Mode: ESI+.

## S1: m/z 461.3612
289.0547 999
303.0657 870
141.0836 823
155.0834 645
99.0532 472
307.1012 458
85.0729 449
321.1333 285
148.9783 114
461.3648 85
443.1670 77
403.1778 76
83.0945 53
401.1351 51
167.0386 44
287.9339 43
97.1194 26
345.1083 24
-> Tentative composition C29H49O4+. Another ion of the same compound would help confirm this. Some main peaks are unassigned, so the spectrum may be mixed. It comes off at 29.2 min.

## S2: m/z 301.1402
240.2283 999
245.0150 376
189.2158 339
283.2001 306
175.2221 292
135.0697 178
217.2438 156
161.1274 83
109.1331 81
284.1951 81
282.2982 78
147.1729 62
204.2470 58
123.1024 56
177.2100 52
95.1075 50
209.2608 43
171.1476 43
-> Tentative composition C16H22NaO4+. Another ion of the same compound would help confirm this. It comes off at 28.4 min.

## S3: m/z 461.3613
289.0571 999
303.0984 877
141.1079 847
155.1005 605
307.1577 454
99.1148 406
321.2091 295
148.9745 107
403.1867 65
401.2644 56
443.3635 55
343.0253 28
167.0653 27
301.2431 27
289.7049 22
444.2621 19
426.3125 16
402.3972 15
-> Tentative composition C29H49O4+. Another ion of the same compound would help confirm this. Some main peaks are unassigned, so the spectrum may be mixed. It comes off at 29.8 min.

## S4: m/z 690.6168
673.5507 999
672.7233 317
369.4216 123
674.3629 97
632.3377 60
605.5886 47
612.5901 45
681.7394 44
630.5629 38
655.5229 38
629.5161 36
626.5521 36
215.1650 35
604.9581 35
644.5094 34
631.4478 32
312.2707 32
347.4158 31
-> Tentative composition C47H80NO2+. A better scan would help confirm this. It comes off at 28.2 min.

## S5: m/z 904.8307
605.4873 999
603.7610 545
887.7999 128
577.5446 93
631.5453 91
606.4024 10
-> Tentative composition C57H110NO6+. A better scan would help confirm this. Some main peaks are unassigned, so the spectrum may be mixed. It comes off at 28.5 min.

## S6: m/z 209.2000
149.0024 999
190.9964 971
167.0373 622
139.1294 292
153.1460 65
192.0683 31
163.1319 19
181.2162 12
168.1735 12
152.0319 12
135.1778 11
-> Tentative composition C13H25N2+. A better scan would help confirm this. Some main peaks are unassigned, so the spectrum may be mixed. It comes off at 29.2 min.

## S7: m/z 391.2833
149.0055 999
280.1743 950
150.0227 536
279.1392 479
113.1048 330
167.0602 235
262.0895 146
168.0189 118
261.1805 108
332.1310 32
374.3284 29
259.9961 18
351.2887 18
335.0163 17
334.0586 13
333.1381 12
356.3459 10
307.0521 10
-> The ion is C24H39O4+. A better scan would help confirm this. Some main peaks are unassigned, so the spectrum may be mixed. It comes off at 30.3 min.

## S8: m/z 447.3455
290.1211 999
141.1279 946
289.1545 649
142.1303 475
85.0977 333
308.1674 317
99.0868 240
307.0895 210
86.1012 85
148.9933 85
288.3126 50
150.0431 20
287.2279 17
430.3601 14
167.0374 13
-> Tentative composition C28H47O4+. Some main peaks are unassigned, so the spectrum may be mixed. It comes off at 27.9 min.

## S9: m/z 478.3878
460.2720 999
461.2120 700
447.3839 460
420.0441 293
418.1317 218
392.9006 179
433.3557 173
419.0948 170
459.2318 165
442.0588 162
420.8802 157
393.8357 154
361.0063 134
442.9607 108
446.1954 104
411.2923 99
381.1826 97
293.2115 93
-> Tentative composition C29H52NO4+. A better scan would help confirm this. Some main peaks are unassigned, so the spectrum may be mixed. It comes off at 30.0 min.

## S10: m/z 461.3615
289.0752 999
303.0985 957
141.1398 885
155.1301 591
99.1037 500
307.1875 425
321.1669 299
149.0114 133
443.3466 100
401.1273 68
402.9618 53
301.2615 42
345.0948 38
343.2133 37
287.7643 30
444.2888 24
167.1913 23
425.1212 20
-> Tentative composition C29H49O4+. Another ion of the same compound would help confirm this. Some main peaks are unassigned, so the spectrum may be mixed. It comes off at 30.2 min.

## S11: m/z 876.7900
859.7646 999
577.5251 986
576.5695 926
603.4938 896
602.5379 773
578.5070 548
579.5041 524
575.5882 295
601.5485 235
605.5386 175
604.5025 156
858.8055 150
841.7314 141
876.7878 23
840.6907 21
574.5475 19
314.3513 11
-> Tentative composition C55H104NO6+. What was isolated is the M+2 isotope of that ion. It comes off at 27.6 min.

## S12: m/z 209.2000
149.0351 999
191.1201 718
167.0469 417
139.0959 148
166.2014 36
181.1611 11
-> Tentative composition C13H25N2+. A better scan would help confirm this. Some main peaks are unassigned, so the spectrum may be mixed. It comes off at 28.6 min.

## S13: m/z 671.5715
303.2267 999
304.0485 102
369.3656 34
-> The ion is C45H76NaO2+. A better scan would help confirm this. It comes off at 28.3 min.

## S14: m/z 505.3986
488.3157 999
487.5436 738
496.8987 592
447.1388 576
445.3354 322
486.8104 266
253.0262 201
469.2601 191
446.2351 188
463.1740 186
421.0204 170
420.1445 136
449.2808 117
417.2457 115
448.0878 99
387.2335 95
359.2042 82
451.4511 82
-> Tentative composition C30H53N2O4+. A better scan would help confirm this. Some main peaks are unassigned, so the spectrum may be mixed. It comes off at 28.8 min.

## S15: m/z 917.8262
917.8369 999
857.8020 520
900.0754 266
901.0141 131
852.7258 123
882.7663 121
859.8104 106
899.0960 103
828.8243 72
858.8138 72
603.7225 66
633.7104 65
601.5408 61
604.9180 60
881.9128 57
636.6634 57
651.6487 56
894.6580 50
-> Tentative composition C57H109N2O6+. Another ion of the same compound would help confirm this. It comes off at 28.1 min.

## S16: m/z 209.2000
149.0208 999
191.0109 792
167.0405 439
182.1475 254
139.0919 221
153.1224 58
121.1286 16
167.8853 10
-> Tentative composition C13H25N2+. A better scan would help confirm this. Some main peaks are unassigned, so the spectrum may be mixed. It comes off at 28.3 min.

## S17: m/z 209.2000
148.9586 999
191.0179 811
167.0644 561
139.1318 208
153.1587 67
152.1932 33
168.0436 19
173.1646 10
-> Tentative composition C13H25N2+. A better scan would help confirm this. Some main peaks are unassigned, so the spectrum may be mixed. It comes off at 29.9 min.

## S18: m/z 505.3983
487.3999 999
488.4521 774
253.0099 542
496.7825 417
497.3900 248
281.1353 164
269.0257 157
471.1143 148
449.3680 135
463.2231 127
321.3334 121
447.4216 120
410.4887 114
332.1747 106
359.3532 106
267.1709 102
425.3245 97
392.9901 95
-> Tentative composition C30H53N2O4+. A better scan would help confirm this. Some main peaks are unassigned, so the spectrum may be mixed. It comes off at 27.8 min.

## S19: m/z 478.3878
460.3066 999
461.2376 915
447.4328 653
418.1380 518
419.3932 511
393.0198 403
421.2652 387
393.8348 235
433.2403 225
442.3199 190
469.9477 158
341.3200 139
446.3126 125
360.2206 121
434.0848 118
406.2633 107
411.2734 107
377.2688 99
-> Tentative composition C29H52NO4+. Some main peaks are unassigned, so the spectrum may be mixed. It comes off at 30.3 min.

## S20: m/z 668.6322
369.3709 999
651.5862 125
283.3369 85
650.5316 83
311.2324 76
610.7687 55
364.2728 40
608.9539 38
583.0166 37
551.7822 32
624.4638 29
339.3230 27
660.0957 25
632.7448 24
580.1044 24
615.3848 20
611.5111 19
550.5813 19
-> Tentative composition C45H82NO2+. It comes off at 29.0 min.

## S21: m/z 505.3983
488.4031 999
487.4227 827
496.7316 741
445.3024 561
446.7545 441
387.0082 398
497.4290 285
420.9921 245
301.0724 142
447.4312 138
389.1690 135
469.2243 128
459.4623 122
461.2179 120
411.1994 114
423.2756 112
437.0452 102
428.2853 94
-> Tentative composition C30H53N2O4+. A better scan would help confirm this. Some main peaks are unassigned, so the spectrum may be mixed. It comes off at 29.8 min.

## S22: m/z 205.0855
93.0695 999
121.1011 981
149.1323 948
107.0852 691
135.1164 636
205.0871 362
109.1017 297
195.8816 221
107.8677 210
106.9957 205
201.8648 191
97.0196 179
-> The ion is C12H13O3+. It comes off at 28.3 min.

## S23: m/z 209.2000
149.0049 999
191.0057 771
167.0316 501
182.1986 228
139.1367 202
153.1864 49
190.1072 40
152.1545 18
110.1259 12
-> Tentative composition C13H25N2+. A better scan would help confirm this. Some main peaks are unassigned, so the spectrum may be mixed. It comes off at 27.9 min.

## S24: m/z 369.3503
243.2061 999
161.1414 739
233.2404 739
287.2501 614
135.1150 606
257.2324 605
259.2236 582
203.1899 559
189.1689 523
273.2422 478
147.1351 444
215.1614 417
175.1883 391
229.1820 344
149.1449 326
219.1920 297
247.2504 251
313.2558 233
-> Tentative composition C27H45+. A better scan would help confirm this. Some main peaks are unassigned, so the spectrum may be mixed. It comes off at 28.0 min.

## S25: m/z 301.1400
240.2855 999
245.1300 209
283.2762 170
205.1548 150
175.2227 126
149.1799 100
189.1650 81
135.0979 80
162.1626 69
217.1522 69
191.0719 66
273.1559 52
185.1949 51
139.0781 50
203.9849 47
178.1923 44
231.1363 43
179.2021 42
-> The ion is C16H22NaO4+. Another ion of the same compound would help confirm this. It comes off at 29.1 min.

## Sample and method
MS platform: LTQ Velos ETD
Preparation in this study: Modified Folch (MPLEx) extraction of 200 µL CSF; lipids reconstituted in methanol, CSH C18 UPLC, Velos-ETD Orbitrap, positive mode, HCD and CID fragmentation.
Sample metadata: run type: pooled QC; method: lipidomics LC-MS/MS positive mode
Project: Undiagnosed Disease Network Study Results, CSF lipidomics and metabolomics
